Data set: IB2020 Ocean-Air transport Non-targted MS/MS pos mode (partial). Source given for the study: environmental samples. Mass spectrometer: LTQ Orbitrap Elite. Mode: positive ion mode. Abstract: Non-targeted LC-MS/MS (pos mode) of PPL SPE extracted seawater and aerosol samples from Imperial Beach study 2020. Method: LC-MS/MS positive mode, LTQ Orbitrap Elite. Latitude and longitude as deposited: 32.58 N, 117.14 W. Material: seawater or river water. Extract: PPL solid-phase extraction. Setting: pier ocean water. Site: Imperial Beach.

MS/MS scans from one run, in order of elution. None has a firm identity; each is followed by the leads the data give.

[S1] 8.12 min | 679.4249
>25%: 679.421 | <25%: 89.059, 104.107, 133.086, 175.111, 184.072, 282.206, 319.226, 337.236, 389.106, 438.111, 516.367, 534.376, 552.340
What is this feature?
By mass alone: 104.107 C5H14NO+, 89.059 C4H9O2+. Possible markers: 104.107 (choline), 89.059 (polyethylene glycol unit).

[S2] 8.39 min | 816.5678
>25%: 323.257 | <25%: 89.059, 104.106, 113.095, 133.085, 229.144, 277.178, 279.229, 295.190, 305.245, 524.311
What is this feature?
Best ion formula, uncertain: C40H82NO15+. This spectrum alone may not be enough to confirm it.
Peak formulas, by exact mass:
- m/z 323.257 C20H35O3+
- m/z 305.245 C20H33O2+
- m/z 89.059 C4H9O2+
Possible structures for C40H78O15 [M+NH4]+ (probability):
- 19% CCCCCCCC(=O)OCCOCCOCCOCCOCCOCCOCCOCCOCCOCCOCCOCCOC(=O)CCCCCCC
- 5% CCCCCCCCCC(=O)OCCOCCOCCOCCOCCOCCOCCOCCOCCOCCOCCOCCOC(=O)CCCCC
- 5% CCCCC(CC)C(=O)OCCOCCOCCOCCOCCOCCOCCOCCOCCOCCOCCOCCOC(=O)C(CC)CCCC
- 4% CCCCCCCC(=O)OCCOCCOCCOCCOCCOCCOCCOCCOCCOCCOCCOCCOC(=O)C(CC)CCCC
- 67% not listed

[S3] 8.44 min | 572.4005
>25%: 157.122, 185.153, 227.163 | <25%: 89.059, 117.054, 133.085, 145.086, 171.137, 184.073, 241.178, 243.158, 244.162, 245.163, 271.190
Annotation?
Best ion formula, uncertain: C27H58NO11+. This spectrum alone may not be enough to confirm it.
Peak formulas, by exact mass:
- m/z 243.158 C13H23O4+
- m/z 241.178 C14H25O3+
- m/z 227.163 C13H23O3+
- m/z 185.153 C11H21O2+
- m/z 171.137 C10H19O2+
- m/z 157.122 C9H17O2+
- m/z 145.086 C7H13O3+
- m/z 117.054 C5H9O3+
- m/z 89.059 C4H9O2+

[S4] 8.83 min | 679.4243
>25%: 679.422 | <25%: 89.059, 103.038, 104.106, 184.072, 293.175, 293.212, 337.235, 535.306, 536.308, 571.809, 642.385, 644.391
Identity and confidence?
By mass alone: 104.106 C5H14NO+, 103.038 C4H7O3+, 89.059 C4H9O2+. Possible markers: 104.106 (choline), 89.059 (polyethylene glycol unit).

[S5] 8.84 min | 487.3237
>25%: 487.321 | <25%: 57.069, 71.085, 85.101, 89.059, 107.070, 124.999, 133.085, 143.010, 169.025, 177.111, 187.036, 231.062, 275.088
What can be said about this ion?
Best ion formula, uncertain: C24H48NaO8+. This scan alone may not settle the call.
Peak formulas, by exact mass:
- m/z 487.321 C24H48NaO8+ precursor
- m/z 177.111 C8H17O4+
- m/z 107.070 C4H11O3+
- m/z 89.059 C4H9O2+
- m/z 85.101 C6H13+
- m/z 71.085 C5H11+
- m/z 57.069 C4H9+

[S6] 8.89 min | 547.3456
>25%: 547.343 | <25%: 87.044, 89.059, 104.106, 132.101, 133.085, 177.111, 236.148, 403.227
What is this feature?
By mass alone: 132.101 C6H14NO2+, 104.106 C5H14NO+, 89.059 C4H9O2+, 87.044 C4H7O2+. Possible markers: 104.106 (choline), 89.059 (polyethylene glycol unit).

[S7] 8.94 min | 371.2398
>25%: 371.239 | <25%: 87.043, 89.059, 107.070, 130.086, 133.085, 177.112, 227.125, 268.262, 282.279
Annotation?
Best ion formula, uncertain: C18H36NaO6+.
Peak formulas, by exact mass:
- m/z 371.239 C18H36NaO6+ precursor
- m/z 227.125 C10H20NaO4+
- m/z 177.112 C8H17O4+
- m/z 107.070 C4H11O3+
- m/z 89.059 C4H9O2+
- m/z 87.043 C4H7O2+
Possible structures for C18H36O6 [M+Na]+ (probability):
- 17% Lauryl glucoside, CCCCCCCCCCCCOC1OC(CO)C(O)C(O)C1O
- 83% not listed

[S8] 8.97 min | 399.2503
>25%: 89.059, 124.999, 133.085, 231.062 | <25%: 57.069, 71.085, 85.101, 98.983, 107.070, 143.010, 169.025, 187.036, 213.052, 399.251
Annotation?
Tentatively 2-[2-(2-dodecoxyethoxy)ethoxy]ethyl dihydrogen phosphate, CCCCCCCCCCCCOCCOCCOCCOP(=O)(O)O or a related isomer (C18H39O7P, [M+H]+). Likely class: Organic phosphoric acids and derivatives.
Peak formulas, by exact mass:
- m/z 399.251 C18H40O7P+ precursor
- m/z 231.062 C6H16O7P+
- m/z 187.036 C4H12O6P+
- m/z 169.025 C4H10O5P+
- m/z 143.010 C2H8O5P+
- m/z 124.999 C2H6O4P+
- m/z 98.983 H4O4P+
- m/z 89.059 C4H9O2+
- m/z 85.101 C6H13+
- m/z 71.085 C5H11+
- m/z 57.069 C4H9+
Possible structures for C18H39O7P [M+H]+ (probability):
- 39% 2-[2-(2-dodecoxyethoxy)ethoxy]ethyl dihydrogen phosphate, CCCCCCCCCCCCOCCOCCOCCOP(=O)(O)O
- 61% not listed

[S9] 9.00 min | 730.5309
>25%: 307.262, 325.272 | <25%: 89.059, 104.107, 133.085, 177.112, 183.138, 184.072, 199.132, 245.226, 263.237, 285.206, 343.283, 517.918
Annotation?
By mass alone: 89.059 C4H9O2+. Candidate ion formulas, none certain: C36H76NO13+, score 0.35.

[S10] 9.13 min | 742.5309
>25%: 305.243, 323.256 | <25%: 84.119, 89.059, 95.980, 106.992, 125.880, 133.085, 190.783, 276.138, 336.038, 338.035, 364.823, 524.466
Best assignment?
By mass alone: 89.059 C4H9O2+.

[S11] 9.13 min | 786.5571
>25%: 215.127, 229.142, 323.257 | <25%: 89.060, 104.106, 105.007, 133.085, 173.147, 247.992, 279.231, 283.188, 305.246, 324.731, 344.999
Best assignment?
Best ion formula, uncertain: C39H80NO14+. This ion alone may not settle the call.
Peak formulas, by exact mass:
- m/z 323.257 C20H35O3+
- m/z 305.246 C20H33O2+
- m/z 279.231 C18H31O2+
- m/z 229.142 C12H21O4+
- m/z 215.127 C11H19O4+
- m/z 104.106 C5H14NO+
- m/z 89.060 C4H9O2+

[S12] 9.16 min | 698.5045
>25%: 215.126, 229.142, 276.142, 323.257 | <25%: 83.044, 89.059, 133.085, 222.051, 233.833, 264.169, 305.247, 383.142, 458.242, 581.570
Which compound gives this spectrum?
By mass alone: 89.059 C4H9O2+. Possible markers: 89.059 (polyethylene glycol unit). Candidate ion formulas, none certain: C35H72NO12+, score 0.36.

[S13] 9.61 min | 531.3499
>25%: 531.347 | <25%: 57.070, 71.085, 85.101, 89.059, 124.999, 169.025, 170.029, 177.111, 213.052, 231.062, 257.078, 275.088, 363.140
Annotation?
Best ion formula, uncertain: C26H52NaO9+. This ion alone may not settle the call.
Peak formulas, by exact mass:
- m/z 531.347 C26H52NaO9+ precursor
- m/z 177.111 C8H17O4+
- m/z 89.059 C4H9O2+
- m/z 85.101 C6H13+
- m/z 71.085 C5H11+
- m/z 57.070 C4H9+

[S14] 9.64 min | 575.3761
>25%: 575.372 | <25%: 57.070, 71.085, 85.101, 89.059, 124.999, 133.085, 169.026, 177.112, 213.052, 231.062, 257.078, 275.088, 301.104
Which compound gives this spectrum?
Best ion formula, uncertain: C28H56NaO10+. This ion alone may not settle the call.
Peak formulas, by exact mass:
- m/z 575.372 C28H56NaO10+ precursor
- m/z 177.112 C8H17O4+
- m/z 89.059 C4H9O2+
- m/z 85.101 C6H13+
- m/z 71.085 C5H11+
- m/z 57.070 C4H9+

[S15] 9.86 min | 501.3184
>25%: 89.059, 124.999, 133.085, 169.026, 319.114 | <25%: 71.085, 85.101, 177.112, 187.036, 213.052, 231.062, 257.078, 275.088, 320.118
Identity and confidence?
Tentatively CCCCCCCCCCCCCOCCOCCOCCOCCOCCOP(=O)(O)O or a related isomer (C23H49O9P, [M+H]+). Likely class: Organic phosphoric acids and derivatives.
Peak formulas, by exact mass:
- m/z 319.114 C10H24O9P+
- m/z 275.088 C8H20O8P+
- m/z 257.078 C8H18O7P+
- m/z 231.062 C6H16O7P+
- m/z 213.052 C6H14O6P+
- m/z 187.036 C4H12O6P+
- m/z 177.112 C8H17O4+
- m/z 169.026 C4H10O5P+
- m/z 124.999 C2H6O4P+
- m/z 89.059 C4H9O2+
- m/z 85.101 C6H13+
- m/z 71.085 C5H11+
Possible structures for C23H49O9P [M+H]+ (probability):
- 21% CCCCCCCCCCCCCOCCOCCOCCOCCOCCOP(=O)(O)O
- 79% not listed

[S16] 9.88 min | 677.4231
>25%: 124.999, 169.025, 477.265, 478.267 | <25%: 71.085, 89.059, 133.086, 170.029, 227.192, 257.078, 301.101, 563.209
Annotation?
Composition C31H66O13P+; not identified further. This scan alone may not settle the call.

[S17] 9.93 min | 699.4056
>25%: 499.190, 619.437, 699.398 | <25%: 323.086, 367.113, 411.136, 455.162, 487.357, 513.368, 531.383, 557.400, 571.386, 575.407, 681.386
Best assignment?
Tentatively CCCCCCCCCCCCCOCCOCCOCCOCCOCCOCCOCCOCCOCCOP(=O)(O)O or a related isomer (C31H65O13P, [M+Na]+).
Peak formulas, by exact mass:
- m/z 699.398 C31H65NaO13P+ precursor
- m/z 619.437 C31H64NaO10+ loss of HPO3
- m/z 557.400 C29H58NaO8+
- m/z 531.383 C27H56NaO8+
- m/z 513.368 C29H54O5P+
- m/z 499.190 C18H37NaO12P+
- m/z 487.357 C25H52NaO7+
- m/z 455.162 C16H33NaO11P+
- m/z 411.136 C14H29NaO10P+
- m/z 323.086 C10H21NaO8P+
Possible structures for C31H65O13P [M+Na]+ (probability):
- 52% CCCCCCCCCCCCCOCCOCCOCCOCCOCCOCCOCCOCCOCCOP(=O)(O)O
- 48% not listed

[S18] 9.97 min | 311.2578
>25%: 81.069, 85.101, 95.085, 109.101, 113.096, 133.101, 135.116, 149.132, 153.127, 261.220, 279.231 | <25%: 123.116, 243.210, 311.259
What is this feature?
A weak lead: FA 18:2;O methyl ester, C19H34O3, [M+H]+.
Peak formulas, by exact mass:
- m/z 311.259 C19H35O3+ precursor
- m/z 279.231 C18H31O2+ loss of CH4O
- m/z 261.220 C18H29O+ loss of CH6O2
- m/z 243.210 C18H27+ loss of CH8O3
- m/z 153.127 C10H17O+
- m/z 149.132 C11H17+
- m/z 135.116 C10H15+
- m/z 123.116 C9H15+
- m/z 113.096 C7H13O+
- m/z 109.101 C8H13+
- m/z 95.085 C7H11+
- m/z 85.101 C6H13+
- m/z 81.069 C6H9+

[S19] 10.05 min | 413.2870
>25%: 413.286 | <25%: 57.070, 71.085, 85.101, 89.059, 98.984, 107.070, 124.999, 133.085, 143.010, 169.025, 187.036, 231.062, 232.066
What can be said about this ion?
Likely formula C21H42O6 ([M+Na]+, ion C21H42NaO6+). This ion alone may not settle the call.
Peak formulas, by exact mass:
- m/z 413.286 C21H42NaO6+ precursor
- m/z 107.070 C4H11O3+
- m/z 85.101 C6H13+
- m/z 71.085 C5H11+
- m/z 57.070 C4H9+

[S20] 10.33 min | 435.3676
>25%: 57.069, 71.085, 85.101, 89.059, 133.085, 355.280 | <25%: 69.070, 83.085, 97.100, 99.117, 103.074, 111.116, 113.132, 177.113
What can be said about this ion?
Best ion formula, uncertain: C24H51O6+.
Peak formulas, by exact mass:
- m/z 113.132 C8H17+
- m/z 111.116 C8H15+
- m/z 103.074 C5H11O2+
- m/z 99.117 C7H15+
- m/z 97.100 C7H13+
- m/z 85.101 C6H13+
- m/z 83.085 C6H11+
- m/z 71.085 C5H11+
- m/z 69.070 C5H9+
- m/z 57.069 C4H9+
Possible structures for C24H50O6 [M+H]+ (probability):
- 23% CCCCCCCCCCCCCCOCCOCCOCCOCCOCCO
- 6% CCCCCCCCCCCCOCC(C)OCC(C)OCCOCCOCCO
- 4% CCCCCCCCCCCCCOCC(C)OCCOCCOCCOCCO (in silico)
- 67% not listed

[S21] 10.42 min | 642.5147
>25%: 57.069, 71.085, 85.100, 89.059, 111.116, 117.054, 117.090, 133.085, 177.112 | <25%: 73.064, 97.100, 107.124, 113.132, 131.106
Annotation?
Tentatively CCCCCCCCCCCCCCCOCCOCCOCCOCCOCCOCCOCCOCCOCCO or a related isomer (C33H68O10, [M+NH4]+). Likely class: Organooxygen compounds.
Peak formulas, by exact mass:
- m/z 177.112 C8H17O4+
- m/z 131.106 C7H15O2+
- m/z 117.090 C6H13O2+
- m/z 117.054 C5H9O3+
- m/z 113.132 C8H17+
- m/z 111.116 C8H15+
- m/z 97.100 C7H13+
- m/z 89.059 C4H9O2+
- m/z 85.100 C6H13+
- m/z 73.064 C4H9O+
- m/z 71.085 C5H11+
- m/z 57.069 C4H9+
Possible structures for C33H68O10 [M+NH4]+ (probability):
- 23% CCCCCCCCCCCCCCCOCCOCCOCCOCCOCCOCCOCCOCCOCCO
- 9% CCCCCCCCCCCCCOCC(C)OCC(C)OCCOCCOCCOCCOCCOCCOCCO
- 7% CCCCCCCCCCCCOCC(C)OCC(C)OCC(C)OCCOCCOCCOCCOCCOCCO
- 3% CCCCCCCCCCCCCCOCC(C)OCCOCCOCCOCCOCCOCCOCCOCCO (in silico)
- 58% not listed

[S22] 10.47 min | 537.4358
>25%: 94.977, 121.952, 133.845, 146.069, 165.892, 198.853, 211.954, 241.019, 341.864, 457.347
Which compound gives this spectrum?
Composition C29H61O8+; not identified further. This ion alone may not settle the call.

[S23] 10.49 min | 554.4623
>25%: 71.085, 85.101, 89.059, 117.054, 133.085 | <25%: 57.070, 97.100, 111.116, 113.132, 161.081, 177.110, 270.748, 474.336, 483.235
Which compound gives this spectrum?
Tentatively CCCCCCCCCCCCCCCOCCOCCOCCOCCOCCOCCOCCO or a related isomer (C29H60O8, [M+NH4]+). Likely class: Organooxygen compounds.
Peak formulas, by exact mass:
- m/z 161.081 C7H13O4+
- m/z 117.054 C5H9O3+
- m/z 113.132 C8H17+
- m/z 111.116 C8H15+
- m/z 97.100 C7H13+
- m/z 85.101 C6H13+
- m/z 71.085 C5H11+
- m/z 57.070 C4H9+
Possible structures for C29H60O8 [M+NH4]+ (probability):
- 8% CCCCCCCCCCCCOCC(C)OCC(C)OCC(C)OCCOCCOCCOCCO
- 7% CCCCCCCCCCCCCCCOCCOCCOCCOCCOCCOCCOCCO
- 6% CCCCCCCCCCCCCOCC(C)OCC(C)OCCOCCOCCOCCOCCO
- 4% CCCCCCCCCCCCCCOCC(C)OCCOCCOCCOCCOCCOCCO
- 75% not listed

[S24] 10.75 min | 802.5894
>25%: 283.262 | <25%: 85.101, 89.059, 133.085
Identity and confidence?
Likely CCCCCCCCCCCCCCCC(=O)OCCOCCOCCOCCOCCOCCOCCOCCOCCOCCOCCOCCO or a close isomer (C40H80O14, [M+NH4]+). Likely class: Fatty Acyls.
Peak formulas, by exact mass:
- m/z 283.262 C18H35O2+
- m/z 89.059 C4H9O2+
- m/z 85.101 C6H13+
Possible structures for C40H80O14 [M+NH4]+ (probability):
- 72% CCCCCCCCCCCCCCCC(=O)OCCOCCOCCOCCOCCOCCOCCOCCOCCOCCOCCOCCO
- 28% not listed

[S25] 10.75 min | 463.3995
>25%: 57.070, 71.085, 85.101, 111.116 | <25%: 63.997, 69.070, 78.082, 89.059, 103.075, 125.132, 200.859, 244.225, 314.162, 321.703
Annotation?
Best ion formula, uncertain: C26H55O6+. This ion alone may not settle the call.
Peak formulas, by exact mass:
- m/z 125.132 C9H17+
- m/z 111.116 C8H15+
- m/z 103.075 C5H11O2+
- m/z 85.101 C6H13+
- m/z 71.085 C5H11+
- m/z 69.070 C5H9+
- m/z 57.070 C4H9+

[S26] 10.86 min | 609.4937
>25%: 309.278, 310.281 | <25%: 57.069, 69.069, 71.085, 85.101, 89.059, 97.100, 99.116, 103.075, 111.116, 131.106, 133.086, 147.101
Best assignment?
Composition C33H69O9+; not identified further. This ion alone may not settle the call.
Peak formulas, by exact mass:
- m/z 309.278 C20H37O2+
- m/z 111.116 C8H15+
- m/z 85.101 C6H13+
- m/z 71.085 C5H11+
- m/z 57.069 C4H9+

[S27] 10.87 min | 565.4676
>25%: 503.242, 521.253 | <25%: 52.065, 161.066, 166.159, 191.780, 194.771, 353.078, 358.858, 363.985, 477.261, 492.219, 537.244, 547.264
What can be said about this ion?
Composition C31H65O8+; not identified further. This scan alone may not settle the call.

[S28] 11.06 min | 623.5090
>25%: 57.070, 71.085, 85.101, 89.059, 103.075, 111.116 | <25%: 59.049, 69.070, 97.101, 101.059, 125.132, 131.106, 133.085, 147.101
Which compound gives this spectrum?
Likely formula C34H70O9 ([M+H]+, ion C34H71O9+). Likely class: Organooxygen compounds.
Peak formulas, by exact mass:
- m/z 147.101 C7H15O3+
- m/z 131.106 C7H15O2+
- m/z 125.132 C9H17+
- m/z 111.116 C8H15+
- m/z 103.075 C5H11O2+
- m/z 101.059 C5H9O2+
- m/z 97.101 C7H13+
- m/z 85.101 C6H13+
- m/z 71.085 C5H11+
- m/z 69.070 C5H9+
- m/z 59.049 C3H7O+
- m/z 57.070 C4H9+

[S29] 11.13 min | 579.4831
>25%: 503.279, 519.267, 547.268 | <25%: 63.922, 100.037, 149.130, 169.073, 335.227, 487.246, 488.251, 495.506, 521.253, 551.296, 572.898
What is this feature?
Composition C32H67O8+; not identified further. This ion alone may not settle the call.
